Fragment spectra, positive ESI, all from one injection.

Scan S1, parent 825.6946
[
> 57.0704 55 = C4H9+
> 67.0545 43 = C5H7+
> 69.0703 30 = C5H9+
> 71.0858 49 = C5H11+
> 81.0701 75 = C6H9+
> 83.0856 46 = C6H11+
> 85.1012 35 = C6H13+
> 95.0856 100 = C7H11+
> 109.1012 39 = C8H13+
> 825.6906 35 = C51H94NaO6+ precursor
]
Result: Tentative composition C51H94NaO6+. (p = 0.74). Observed at 598 s.

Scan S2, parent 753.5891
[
> 67.0546 15 = C5H7+
> 81.0700 17 = C6H9+
> 86.0966 100 = C5H12N+
> 91.0543 13 = C7H7+
> 93.0699 12 = C7H9+
> 95.0855 16 = C7H11+
> 146.9818 89 = C2H5NaO4P+
> 361.2752 20
> 570.5227 48
> 694.5161 22 = C38H74NNaO6P+ loss of C3H9N
]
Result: A weak lead: SM 36:1;O2, C41H83N2O6P, [M+Na]+. (p = 0.53). Observed at 707 s.

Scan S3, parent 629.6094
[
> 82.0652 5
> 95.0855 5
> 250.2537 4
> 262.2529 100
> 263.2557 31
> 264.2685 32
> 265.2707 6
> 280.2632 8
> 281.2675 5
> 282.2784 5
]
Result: Formula: undetermined. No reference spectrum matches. Observed at 551 s.

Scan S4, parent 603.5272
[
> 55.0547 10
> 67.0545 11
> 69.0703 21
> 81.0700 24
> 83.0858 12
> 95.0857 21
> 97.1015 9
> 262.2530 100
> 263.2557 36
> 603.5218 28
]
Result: Formula: undetermined. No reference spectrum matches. Observed at 573 s.

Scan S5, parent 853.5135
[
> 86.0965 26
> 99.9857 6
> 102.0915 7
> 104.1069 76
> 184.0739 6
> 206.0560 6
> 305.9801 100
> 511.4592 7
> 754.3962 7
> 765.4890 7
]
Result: Formula: undetermined. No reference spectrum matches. Observed at 550 s.

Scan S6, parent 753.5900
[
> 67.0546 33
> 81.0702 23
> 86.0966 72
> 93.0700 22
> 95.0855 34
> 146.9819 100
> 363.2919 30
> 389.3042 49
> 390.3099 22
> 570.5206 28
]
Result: Formula: undetermined. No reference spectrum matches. Observed at 551 s.

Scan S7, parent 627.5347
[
> 57.0704 84 = C4H9+
> 67.0546 54 = C5H7+
> 71.0858 66 = C5H11+
> 81.0701 75 = C6H9+
> 85.1013 41 = C6H13+
> 91.0543 70 = C7H7+
> 95.0855 70 = C7H11+
> 105.0700 53 = C8H9+
> 119.0853 45 = C9H11+
> 341.3058 100 = C21H41O3+
]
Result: Tentative composition C41H71O4+. (p = 0.51). Observed at 537 s.

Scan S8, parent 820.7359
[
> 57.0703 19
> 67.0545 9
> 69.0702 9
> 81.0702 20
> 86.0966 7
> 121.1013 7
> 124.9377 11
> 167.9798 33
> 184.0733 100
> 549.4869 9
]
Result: Formula: undetermined. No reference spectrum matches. Observed at 552 s.

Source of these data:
Instrument: Q Exactive
Run type: blank
Study: ABX 3D Mouse Plates 22-28
